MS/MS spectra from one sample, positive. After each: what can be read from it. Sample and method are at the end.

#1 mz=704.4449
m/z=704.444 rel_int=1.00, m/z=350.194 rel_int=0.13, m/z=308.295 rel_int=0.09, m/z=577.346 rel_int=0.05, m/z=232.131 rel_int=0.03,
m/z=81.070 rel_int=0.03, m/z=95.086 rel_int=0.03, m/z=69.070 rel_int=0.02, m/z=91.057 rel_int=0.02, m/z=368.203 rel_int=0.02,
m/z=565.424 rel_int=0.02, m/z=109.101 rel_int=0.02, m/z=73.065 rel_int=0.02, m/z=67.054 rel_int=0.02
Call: Ion C36H63N3NaO9+, likely [M+Na]+ of C36H63N3O9; structure open. This scan alone may not settle the call. Retention time: 576 s.
Candidates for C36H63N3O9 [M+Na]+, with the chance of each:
Enniatin A, CCC(C)C1C(=O)OC(C(C)C)C(=O)N(C)C(C(C)CC)C(=O)OC(C(C)C)C(=O)N(C)C(C(C)CC)C(=O)OC(C(C)C)C(=O)N1C: 11%
Enniatin C, CC(C)CC1C(=O)OC(C(C)C)C(=O)N(C)C(CC(C)C)C(=O)OC(C(C)C)C(=O)N(C)C(CC(C)C)C(=O)OC(C(C)C)C(=O)N1C: 3%
other: 86%

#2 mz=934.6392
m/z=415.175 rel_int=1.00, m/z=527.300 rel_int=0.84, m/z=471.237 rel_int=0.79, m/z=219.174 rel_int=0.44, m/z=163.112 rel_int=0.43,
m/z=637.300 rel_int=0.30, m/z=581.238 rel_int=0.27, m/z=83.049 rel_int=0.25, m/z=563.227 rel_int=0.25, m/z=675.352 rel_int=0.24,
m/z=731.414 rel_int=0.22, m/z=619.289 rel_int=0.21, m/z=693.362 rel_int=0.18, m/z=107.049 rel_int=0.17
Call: Fragment formulas: 527.300 C31H43O7+, 471.237 C27H35O7+, 415.175 C23H27O7+, 219.174 C15H23O+. Likely CC(C)(C)c1cc(CCC(=O)OCC(CO)(COC(=O)CCc2cc(C(C)(C)C)c(O)c(C(C)(C)C)c2)COC(=O)CCc2cc(C(C)(C)C)c(O)c(C(C)(C)C)c2)cc(C(C)(C)C)c1O (C56H84O10, [M+NH4]+). Retention time: 577 s.
Candidates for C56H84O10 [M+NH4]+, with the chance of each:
CC(C)(C)c1cc(CCC(=O)OCC(CO)(COC(=O)CCc2cc(C(C)(C)C)c(O)c(C(C)(C)C)c2)COC(=O)CCc2cc(C(C)(C)C)c(O)c(C(C)(C)C)c2)cc(C(C)(C)C)c1O: 75%
other: 25%

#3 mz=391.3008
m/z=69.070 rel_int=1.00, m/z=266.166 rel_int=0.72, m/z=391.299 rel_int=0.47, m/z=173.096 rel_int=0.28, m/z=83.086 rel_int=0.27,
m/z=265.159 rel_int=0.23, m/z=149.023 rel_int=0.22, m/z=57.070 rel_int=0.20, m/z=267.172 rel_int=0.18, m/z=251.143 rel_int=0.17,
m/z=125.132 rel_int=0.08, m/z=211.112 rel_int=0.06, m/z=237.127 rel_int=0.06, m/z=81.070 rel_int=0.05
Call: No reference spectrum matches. Ranked ion formulas (unconfirmed): C28H39O+ 0.28. Fragments with one fitting formula: 125.132 C9H17+, 83.086 C6H11+, 81.070 C6H9+, 69.070 C5H9+, 57.070 C4H9+. Retention time: 578 s.

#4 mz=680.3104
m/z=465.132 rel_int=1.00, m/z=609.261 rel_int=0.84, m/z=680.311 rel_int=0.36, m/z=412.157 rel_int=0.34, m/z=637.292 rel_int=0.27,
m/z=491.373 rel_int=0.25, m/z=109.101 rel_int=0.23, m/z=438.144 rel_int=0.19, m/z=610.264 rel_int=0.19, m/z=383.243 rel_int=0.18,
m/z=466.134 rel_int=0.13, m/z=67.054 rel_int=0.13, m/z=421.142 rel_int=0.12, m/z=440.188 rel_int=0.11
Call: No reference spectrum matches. Formula: undetermined. Fragments with one fitting formula: 109.101 C8H13+, 67.054 C5H7+. Retention time: 578 s.

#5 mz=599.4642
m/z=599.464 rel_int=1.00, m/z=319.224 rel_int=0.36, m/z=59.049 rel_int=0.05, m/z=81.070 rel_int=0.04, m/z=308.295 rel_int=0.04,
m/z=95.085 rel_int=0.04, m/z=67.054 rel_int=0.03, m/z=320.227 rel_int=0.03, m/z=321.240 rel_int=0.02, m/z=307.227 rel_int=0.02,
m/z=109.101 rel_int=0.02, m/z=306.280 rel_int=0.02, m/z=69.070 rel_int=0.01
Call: Ion formula probably C36H64NaO5+. Retention time: 579 s.

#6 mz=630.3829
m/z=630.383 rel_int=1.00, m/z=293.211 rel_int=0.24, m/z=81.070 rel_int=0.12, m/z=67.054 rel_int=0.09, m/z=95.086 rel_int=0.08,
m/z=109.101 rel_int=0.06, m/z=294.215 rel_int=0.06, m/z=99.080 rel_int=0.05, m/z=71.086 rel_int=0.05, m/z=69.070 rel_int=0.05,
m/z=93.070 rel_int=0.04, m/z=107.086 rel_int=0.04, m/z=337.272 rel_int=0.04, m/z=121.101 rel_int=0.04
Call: Ion C31H53N5NaO7+, likely [M+Na]+ of C31H53N5O7; structure open. This ion alone may not settle the call. Retention time: 579 s.

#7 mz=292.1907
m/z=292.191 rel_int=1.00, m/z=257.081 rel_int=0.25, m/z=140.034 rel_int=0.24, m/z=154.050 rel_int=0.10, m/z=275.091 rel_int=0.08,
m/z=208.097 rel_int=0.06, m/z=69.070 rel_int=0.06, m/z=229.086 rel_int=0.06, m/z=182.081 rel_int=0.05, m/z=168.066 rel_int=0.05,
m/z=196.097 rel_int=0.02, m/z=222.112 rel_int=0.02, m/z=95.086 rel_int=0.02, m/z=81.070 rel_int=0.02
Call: Fragments: 208.097 C11H14NO3+, 154.050 C7H8NO3+, 140.034 C6H6NO3+. Ion C17H26NO3+, likely [M+H]+ of C17H25NO3; structure open. Retention time: 579 s.
Candidates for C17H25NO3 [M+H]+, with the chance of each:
Fusaricide, CCC1Oc2ccn(O)c(=O)c2C2C(C)CC(C)CC12C: 22%
Chromenopyridin A, COn1ccc2c(c1=O)C1C(C)CC(C)CC1(C)C(C)O2: 3%
CCC1CC(C)CC2(C)C(C)Oc3ccn(O)c(=O)c3C12 (in silico): 3%
other: 72%

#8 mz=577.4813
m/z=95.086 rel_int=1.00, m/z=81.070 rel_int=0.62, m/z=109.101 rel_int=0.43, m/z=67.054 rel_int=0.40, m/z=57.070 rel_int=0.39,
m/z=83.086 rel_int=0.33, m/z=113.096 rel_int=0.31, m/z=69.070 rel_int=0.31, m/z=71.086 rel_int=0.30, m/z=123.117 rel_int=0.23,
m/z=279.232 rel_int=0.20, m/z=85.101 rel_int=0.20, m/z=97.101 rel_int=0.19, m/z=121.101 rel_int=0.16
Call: Ion formula probably C36H65O5+. Retention time: 579 s.

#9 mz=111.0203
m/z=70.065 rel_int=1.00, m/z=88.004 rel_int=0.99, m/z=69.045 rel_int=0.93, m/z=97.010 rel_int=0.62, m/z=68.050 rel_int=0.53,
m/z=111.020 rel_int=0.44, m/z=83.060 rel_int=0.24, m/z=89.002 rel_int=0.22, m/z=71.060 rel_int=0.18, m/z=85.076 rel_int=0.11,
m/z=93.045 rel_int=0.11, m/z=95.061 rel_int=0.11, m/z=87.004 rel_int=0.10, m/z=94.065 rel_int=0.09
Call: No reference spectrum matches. Formula: undetermined. Retention time: 579 s.

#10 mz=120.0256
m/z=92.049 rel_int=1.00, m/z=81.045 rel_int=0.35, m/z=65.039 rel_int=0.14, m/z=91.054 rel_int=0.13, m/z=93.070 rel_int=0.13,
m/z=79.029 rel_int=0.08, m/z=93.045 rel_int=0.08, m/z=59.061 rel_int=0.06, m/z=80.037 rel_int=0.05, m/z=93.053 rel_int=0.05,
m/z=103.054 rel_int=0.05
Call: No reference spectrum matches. Formula: undetermined. Retention time: 582 s.

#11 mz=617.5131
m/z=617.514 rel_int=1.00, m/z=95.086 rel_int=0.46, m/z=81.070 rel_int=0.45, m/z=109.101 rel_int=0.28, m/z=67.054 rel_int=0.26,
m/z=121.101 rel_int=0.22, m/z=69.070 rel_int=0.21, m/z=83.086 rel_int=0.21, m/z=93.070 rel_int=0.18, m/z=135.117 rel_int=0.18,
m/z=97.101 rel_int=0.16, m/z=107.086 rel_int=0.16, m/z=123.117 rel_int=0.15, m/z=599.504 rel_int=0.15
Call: Main product ions: 121.101 C9H13+, 109.101 C8H13+, 95.086 C7H11+, 81.070 C6H9+, 69.070 C5H9+, 67.054 C5H7+. Ion formula probably C39H69O5+. Retention time: 583 s.

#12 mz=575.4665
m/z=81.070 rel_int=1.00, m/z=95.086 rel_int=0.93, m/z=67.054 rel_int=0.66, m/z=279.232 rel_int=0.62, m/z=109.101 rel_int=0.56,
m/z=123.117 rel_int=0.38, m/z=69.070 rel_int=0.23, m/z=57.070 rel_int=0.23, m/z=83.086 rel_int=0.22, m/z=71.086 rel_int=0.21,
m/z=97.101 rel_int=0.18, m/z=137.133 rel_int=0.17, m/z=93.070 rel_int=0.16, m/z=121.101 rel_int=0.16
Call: Ion formula probably C36H63O5+. This scan alone may not settle the call. Retention time: 583 s.

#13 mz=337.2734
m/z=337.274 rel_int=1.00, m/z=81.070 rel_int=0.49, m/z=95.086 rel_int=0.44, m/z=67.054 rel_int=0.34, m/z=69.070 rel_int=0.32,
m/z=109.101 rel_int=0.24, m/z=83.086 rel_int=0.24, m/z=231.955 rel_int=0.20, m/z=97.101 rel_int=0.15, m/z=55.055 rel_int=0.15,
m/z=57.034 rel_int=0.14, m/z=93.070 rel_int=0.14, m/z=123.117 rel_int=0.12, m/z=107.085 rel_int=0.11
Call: Peaks explained: 109.101 C8H13+, 95.086 C7H11+, 83.086 C6H11+, 81.070 C6H9+, 69.070 C5H9+, 67.054 C5H7+. A weak lead: MG 18:2, C21H38O4, [M+H-H2O]+. Retention time: 584 s.

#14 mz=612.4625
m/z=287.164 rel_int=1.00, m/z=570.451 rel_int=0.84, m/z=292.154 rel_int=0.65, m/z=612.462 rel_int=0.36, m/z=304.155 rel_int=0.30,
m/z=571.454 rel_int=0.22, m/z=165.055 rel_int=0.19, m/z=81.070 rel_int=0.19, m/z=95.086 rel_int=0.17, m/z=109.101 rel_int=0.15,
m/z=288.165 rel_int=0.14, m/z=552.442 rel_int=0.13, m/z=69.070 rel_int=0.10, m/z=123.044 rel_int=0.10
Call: Ion formula probably C38H62NO5+. Retention time: 585 s.

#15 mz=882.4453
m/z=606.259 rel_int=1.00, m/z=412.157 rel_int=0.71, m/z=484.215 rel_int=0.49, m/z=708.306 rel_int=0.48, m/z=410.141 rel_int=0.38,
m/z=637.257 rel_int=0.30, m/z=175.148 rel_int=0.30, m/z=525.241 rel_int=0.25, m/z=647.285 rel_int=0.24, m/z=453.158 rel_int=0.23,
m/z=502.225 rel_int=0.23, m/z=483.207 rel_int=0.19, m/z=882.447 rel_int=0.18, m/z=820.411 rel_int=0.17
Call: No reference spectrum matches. Formula: undetermined. Retention time: 587 s.

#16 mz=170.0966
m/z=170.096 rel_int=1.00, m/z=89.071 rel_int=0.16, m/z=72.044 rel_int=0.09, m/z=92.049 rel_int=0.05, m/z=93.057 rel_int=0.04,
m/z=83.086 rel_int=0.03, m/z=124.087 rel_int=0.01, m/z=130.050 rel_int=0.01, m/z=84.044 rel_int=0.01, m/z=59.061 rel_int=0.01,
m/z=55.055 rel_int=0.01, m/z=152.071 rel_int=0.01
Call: The ion is C12H12N+. Retention time: 587 s.

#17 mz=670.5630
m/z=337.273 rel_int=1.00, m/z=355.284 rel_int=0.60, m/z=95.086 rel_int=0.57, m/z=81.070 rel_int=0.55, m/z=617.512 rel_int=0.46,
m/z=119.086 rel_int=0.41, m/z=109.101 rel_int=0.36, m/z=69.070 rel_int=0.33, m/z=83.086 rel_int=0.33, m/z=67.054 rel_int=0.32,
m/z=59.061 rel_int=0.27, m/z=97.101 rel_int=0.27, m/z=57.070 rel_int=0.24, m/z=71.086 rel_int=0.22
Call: Peaks explained: 355.284 C21H39O4+, 337.273 C21H37O3+, 95.086 C7H11+. Ion C39H76NO7+, likely [M+NH4]+ of C39H72O7; structure open. Retention time: 587 s.

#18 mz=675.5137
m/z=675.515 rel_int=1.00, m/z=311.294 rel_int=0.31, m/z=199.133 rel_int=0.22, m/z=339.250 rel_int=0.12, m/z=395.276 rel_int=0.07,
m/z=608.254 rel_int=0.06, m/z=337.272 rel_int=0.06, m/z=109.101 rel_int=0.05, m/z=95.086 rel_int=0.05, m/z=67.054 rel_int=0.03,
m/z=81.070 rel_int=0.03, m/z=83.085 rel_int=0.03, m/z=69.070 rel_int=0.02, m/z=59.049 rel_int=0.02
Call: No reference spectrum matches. Formula: undetermined. Fragments with one fitting formula: 109.101 C8H13+, 95.086 C7H11+, 83.085 C6H11+, 81.070 C6H9+, 69.070 C5H9+, 67.054 C5H7+, 59.049 C3H7O+. Retention time: 588 s.

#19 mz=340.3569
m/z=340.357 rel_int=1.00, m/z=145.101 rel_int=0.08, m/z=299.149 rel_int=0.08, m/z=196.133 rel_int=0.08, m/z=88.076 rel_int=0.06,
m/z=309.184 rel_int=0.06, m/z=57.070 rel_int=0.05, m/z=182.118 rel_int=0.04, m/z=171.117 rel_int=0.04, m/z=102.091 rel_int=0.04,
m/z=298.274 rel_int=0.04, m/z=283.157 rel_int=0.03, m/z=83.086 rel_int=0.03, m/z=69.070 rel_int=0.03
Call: Fragment formulas: 102.091 C5H12NO+, 88.076 C4H10NO+, 83.086 C6H11+, 57.070 C4H9+. The ion is C22H46NO+. Retention time: 588 s.

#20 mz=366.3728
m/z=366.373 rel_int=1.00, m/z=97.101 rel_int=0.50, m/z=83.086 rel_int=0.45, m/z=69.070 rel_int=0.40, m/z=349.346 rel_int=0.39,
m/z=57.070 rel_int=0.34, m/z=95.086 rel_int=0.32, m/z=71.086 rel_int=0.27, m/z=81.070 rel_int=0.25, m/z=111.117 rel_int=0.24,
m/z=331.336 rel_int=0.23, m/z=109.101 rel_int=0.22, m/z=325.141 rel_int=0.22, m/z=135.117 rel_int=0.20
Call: Ion C24H48NO+, likely [M+H]+ of C24H47NO; structure open. Class: Fatty Acyls. Retention time: 589 s.

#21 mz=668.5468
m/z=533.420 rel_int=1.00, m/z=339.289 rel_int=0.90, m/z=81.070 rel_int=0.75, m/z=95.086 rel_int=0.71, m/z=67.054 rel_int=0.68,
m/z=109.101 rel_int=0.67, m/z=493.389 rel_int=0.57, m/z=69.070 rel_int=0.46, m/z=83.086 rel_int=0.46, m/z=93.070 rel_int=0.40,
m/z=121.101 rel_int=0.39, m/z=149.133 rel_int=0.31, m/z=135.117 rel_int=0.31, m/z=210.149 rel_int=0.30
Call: Ion formula probably C39H74NO7+. Retention time: 590 s.

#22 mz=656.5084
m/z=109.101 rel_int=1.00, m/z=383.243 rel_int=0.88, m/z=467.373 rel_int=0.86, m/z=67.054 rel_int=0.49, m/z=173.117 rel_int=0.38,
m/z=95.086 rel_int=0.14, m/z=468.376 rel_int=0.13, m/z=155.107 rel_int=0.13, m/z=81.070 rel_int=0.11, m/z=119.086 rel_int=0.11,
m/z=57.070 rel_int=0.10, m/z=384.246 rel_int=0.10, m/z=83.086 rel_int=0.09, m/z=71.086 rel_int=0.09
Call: Fragments: 467.373 C28H51O5+, 383.243 C21H35O6+, 109.101 C8H13+. Ion formula probably C37H70NO8+. Retention time: 591 s.

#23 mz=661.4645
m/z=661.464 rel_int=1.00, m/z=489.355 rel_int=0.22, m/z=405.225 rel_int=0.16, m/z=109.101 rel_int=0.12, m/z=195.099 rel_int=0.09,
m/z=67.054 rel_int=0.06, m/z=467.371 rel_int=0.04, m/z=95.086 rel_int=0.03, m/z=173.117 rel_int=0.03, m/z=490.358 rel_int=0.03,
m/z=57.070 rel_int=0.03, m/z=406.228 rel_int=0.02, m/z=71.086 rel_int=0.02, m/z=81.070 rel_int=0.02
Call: Main product ions: 489.355 C28H50NaO5+, 467.371 C26H52NaO5+, 405.225 C21H34NaO6+, 195.099 C9H16NaO3+, 109.101 C8H13+, 67.054 C5H7+. Ion formula probably C37H66NaO8+. Retention time: 592 s.

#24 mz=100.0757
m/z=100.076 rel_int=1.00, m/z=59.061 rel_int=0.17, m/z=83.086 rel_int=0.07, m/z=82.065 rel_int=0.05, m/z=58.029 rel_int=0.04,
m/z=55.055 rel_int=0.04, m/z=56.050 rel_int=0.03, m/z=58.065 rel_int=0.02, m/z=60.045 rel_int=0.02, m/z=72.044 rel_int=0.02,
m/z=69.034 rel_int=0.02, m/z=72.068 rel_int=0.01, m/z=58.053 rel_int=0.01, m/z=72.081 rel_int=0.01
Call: Assigned ions: 82.065 C5H8N+, 58.029 C2H4NO+. The ion is C5H10NO+. Retention time: 592 s.

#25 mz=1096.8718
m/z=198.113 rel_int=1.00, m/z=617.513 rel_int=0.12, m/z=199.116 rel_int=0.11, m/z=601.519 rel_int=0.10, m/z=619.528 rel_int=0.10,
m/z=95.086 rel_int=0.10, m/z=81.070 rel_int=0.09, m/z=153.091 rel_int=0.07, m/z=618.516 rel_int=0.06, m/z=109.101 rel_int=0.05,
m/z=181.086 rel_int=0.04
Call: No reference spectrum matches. Formula: undetermined. Fragments with one fitting formula: 95.086 C7H11+, 81.070 C6H9+. Retention time: 592 s.

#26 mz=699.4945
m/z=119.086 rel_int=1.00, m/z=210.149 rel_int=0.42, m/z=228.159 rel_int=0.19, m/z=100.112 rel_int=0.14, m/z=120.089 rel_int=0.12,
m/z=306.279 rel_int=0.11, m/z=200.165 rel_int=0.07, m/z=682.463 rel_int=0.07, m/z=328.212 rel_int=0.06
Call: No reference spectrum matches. Ranked ion formulas (unconfirmed): C41H67N2O7+ 0.57. Fragments with one fitting formula: 119.086 C9H11+, 100.112 C6H14N+. Retention time: 593 s.

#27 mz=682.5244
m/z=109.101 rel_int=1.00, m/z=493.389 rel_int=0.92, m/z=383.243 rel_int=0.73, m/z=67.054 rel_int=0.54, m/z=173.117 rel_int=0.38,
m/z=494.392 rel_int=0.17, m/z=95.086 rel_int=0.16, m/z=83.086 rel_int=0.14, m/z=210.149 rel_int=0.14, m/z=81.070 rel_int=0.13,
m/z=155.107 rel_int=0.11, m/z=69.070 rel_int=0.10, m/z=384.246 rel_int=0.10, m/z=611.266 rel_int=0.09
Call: Fragment formulas: 493.389 C30H53O5+, 109.101 C8H13+. Ion formula probably C39H72NO8+. Retention time: 594 s.

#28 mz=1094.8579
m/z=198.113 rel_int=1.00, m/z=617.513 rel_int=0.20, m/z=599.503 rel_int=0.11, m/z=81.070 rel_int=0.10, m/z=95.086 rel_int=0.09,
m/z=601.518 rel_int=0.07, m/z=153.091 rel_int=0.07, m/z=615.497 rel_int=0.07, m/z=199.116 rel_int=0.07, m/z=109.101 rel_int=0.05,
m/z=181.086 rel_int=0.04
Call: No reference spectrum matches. Formula: undetermined. Fragments with one fitting formula: 109.101 C8H13+, 95.086 C7H11+, 81.070 C6H9+. Retention time: 596 s.

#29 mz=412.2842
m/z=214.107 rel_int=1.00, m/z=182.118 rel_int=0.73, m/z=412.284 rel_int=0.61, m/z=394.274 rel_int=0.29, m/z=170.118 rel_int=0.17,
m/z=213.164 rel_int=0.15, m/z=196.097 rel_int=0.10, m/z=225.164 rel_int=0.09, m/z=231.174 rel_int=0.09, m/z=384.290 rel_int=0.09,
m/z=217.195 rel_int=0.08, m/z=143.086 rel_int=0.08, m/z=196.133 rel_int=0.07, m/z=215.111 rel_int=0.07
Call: Fragments: 394.274 C26H36NO2+, 182.118 C10H16NO2+. The ion is C26H38NO3+. Class: Prenol lipids. Retention time: 596 s.

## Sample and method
Mass spectrometer: Q Exactive
Method: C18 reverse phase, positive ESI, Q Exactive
Run type: pooled QC
Dataset: Chemical and Genetic Fungal Diversity
